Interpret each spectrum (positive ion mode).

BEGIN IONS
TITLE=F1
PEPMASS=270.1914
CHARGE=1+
254.143 4
247.027 7
239.091 2
238.168 4
237.135 2
235.120 3
231.031 8
229.016 6
219.122 7
213.024 2
203.000 6
201.023 4
200.016 3
193.107 14 C8H17O5+ (C3H11NO lost)
193.091 2
192.914 5
191.062 4
176.100 11
175.097 100 C8H15O4+ (C3H13NO2 lost)
158.975 2
134.062 3
131.071 9 C6H11O3+
119.062 4
116.072 2
113.965 2
107.072 2
103.040 7 C4H7O3+
101.061 3
99.045 2
95.087 2
95.051 3
90.949 4
89.060 7 C4H9O2+
88.049 2
87.045 72 C4H7O2+
85.030 4
END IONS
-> Likely formula C11H24O6 ([M+NH4]+, ion C11H28NO6+). This scan alone may not settle the call. (p = 0.74). tR 0.7 min.

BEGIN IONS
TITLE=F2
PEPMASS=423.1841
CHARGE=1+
423.183 100 precursor
262.134 8
261.131 57 C10H22NaO6+
261.105 3
140.070 1
86.097 1
END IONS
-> Likely formula C16H32O11 ([M+Na]+, ion C16H32NaO11+). (p = 0.78). tR 0.8 min.
Chance of each structure for C16H32O11 [M+Na]+: OCCOCCOCCOCCOCCOC1OC(CO)C(O)C(O)C1O (in silico) (0.10); not listed (0.90)

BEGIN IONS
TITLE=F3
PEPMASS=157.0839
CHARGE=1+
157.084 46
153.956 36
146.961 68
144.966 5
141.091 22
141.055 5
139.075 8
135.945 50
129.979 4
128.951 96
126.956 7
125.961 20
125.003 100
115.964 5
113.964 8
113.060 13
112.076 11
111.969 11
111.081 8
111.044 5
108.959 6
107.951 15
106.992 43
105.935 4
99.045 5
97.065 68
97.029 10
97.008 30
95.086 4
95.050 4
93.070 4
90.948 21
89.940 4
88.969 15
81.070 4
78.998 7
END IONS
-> Tentative composition C6H14NaO3+. The call may need more than this one scan. Some main peaks are unassigned, so the spectrum may be mixed. tR 0.8 min.

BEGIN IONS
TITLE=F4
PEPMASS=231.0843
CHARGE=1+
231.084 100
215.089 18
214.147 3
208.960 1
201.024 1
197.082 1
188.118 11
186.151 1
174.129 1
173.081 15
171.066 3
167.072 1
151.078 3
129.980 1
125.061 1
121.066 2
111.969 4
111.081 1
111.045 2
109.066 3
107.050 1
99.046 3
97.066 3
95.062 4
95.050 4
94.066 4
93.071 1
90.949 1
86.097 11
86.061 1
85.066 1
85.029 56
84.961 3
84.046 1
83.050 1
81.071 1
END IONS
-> Small ions: 94.066 C6H8N+. Formula: undetermined. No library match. tR 0.8 min.

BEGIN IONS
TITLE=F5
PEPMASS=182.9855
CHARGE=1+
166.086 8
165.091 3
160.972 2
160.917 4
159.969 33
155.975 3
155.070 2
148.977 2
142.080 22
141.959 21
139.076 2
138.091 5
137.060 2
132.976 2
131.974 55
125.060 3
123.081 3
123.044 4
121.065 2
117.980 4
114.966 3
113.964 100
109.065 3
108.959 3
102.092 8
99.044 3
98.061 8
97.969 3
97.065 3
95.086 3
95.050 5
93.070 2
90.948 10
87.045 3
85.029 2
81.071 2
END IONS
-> Likely iron adduct ion: FeC5H7N2O2+. This scan alone may not settle the call. (p = 0.76). tR 0.7 min.

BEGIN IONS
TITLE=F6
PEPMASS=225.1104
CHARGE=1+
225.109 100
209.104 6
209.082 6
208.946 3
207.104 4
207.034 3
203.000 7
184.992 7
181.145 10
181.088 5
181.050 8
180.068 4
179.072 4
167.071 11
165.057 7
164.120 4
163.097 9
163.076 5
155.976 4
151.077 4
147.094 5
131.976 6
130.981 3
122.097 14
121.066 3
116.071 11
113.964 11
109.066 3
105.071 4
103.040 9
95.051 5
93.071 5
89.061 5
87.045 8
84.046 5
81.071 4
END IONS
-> Tentative composition C10H18NaO4+. This scan alone may not settle the call. tR 0.7 min.

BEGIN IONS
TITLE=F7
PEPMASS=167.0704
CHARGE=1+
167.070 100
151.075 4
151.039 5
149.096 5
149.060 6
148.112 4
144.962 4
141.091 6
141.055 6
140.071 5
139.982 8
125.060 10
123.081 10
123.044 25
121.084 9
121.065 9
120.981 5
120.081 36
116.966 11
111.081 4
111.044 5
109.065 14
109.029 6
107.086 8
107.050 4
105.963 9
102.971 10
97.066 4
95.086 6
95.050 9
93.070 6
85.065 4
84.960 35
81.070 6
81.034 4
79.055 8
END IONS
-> Neutral losses: H2O to 149.060, C2H2O to 125.060, CO2 to 123.081, CH2O2 to 121.065. Small ions: 107.086 C8H11+, 95.086 C7H11+, 93.070 C7H9+, 85.065 C5H9O+, 81.070 C6H9+, 81.034 C5H5O+, 79.055 C6H7+. Formula: undetermined. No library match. tR 0.8 min.

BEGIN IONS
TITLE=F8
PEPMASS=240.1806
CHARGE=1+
240.180 2 precursor
196.126 11
195.123 100 C8H19O5+ (C2H7N lost)
177.112 5
151.097 4 C6H15O4+ (C4H11NO lost)
134.089 2
133.086 26
107.071 5 C4H11O3+
90.063 2
89.060 45 C4H9O2+
END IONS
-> Likely 3,6,9,12-Tetraoxatetradecan-1-ol, CCOCCOCCOCCOCCO (C10H22O5, [M+NH4]+). Likely class: Organooxygen compounds. (p = 0.73). tR 0.6 min.
Chance of each structure for C10H22O5 [M+NH4]+: 3,6,9,12-Tetraoxatetradecan-1-ol, CCOCCOCCOCCOCCO (0.73); not listed (0.27)

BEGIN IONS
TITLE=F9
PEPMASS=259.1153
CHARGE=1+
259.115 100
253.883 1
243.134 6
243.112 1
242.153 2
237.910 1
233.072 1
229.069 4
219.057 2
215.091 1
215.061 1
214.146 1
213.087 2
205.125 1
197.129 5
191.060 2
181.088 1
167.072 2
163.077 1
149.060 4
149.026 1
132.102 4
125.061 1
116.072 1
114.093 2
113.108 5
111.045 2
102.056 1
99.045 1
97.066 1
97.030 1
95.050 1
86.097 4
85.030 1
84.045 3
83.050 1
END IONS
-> Small ions: 113.108 C6H13N2+, 95.050 C6H7O+, 86.097 C5H12N+, 84.045 C4H6NO+, 83.050 C5H7O+. Formula: undetermined. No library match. tR 0.7 min.

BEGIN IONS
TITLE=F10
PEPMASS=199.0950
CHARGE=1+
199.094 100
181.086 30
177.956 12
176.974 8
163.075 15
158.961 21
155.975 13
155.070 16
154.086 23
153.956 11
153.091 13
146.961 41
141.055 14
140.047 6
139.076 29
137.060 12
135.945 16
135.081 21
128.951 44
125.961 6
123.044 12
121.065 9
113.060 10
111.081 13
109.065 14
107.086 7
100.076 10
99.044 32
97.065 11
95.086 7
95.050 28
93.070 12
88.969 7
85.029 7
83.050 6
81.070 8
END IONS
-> Neutral losses: H2O to 181.086, 2 H2O to 163.075. Small ions: 107.086 C8H11+, 95.086 C7H11+. Formula: undetermined. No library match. tR 0.7 min.

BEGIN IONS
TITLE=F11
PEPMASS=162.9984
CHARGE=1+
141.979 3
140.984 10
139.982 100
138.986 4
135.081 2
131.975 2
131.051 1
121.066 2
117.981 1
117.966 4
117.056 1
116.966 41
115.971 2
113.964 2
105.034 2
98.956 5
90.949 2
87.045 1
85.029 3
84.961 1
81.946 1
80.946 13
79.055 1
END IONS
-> Likely inorganic or metal-containing ion. (p = 0.80). tR 0.7 min.

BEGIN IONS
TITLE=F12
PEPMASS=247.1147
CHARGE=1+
247.115 62 precursor
224.927 2
222.019 3
216.092 10
215.089 100 C8H16NaO5+ (CH4O lost)
212.092 1
205.016 4
201.124 2
196.003 1
179.000 3
176.984 1
135.081 2
132.102 1
124.087 3
118.086 1
90.948 1
86.097 2
84.045 1
END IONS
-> Tentative composition C9H20NaO6+. (p = 0.67). tR 0.7 min.

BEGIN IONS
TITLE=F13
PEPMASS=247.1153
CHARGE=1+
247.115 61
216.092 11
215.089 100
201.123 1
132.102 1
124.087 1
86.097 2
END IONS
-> Neutral losses: CH4O to 215.089. Ranked ion formulas (unconfirmed): C15H19OS+ 0.20. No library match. tR 0.8 min.

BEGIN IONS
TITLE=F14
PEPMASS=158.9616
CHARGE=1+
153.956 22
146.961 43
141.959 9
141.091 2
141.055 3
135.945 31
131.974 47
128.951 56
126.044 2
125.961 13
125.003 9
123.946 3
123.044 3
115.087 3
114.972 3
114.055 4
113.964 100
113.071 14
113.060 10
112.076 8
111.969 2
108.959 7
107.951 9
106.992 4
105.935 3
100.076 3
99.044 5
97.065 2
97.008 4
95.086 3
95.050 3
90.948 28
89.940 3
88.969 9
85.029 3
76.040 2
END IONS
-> Likely inorganic or metal-containing ion. (p = 0.80). tR 0.6 min.

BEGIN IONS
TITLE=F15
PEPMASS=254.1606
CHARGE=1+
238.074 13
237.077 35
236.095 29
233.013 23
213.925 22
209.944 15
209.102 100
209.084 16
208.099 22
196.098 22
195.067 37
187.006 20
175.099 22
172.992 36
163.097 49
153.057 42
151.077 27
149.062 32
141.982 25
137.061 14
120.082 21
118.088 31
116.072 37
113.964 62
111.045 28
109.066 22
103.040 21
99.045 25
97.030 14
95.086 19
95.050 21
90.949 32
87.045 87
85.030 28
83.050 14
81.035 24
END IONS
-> The ion is C10H24NO6+. This scan alone may not settle the call. tR 0.6 min.

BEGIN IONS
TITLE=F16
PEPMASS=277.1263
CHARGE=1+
277.126 95 precursor
273.947 3
261.121 1
260.119 15
259.115 100 C10H20NaO6+ (H2O lost)
253.881 1
251.080 1
236.149 11
233.069 2
219.122 2
195.123 2
165.054 1
163.027 1
149.023 3
136.076 2
133.085 1
131.070 2
116.071 2
89.060 4 C4H9O2+
87.045 6 C4H7O2+
86.061 8
85.040 2
END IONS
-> Likely formula C10H22O7 ([M+Na]+, ion C10H22NaO7+). (p = 0.76). tR 0.7 min.

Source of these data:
Sample origin: Homo sapiens
Acquired on: Q Exactive
Preparation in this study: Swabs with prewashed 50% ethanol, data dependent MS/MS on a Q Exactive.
Material: skin or object surface swab
Extract: 50% ethanol swab
Data set: MS Group 4 Person 4.1 through 4.4
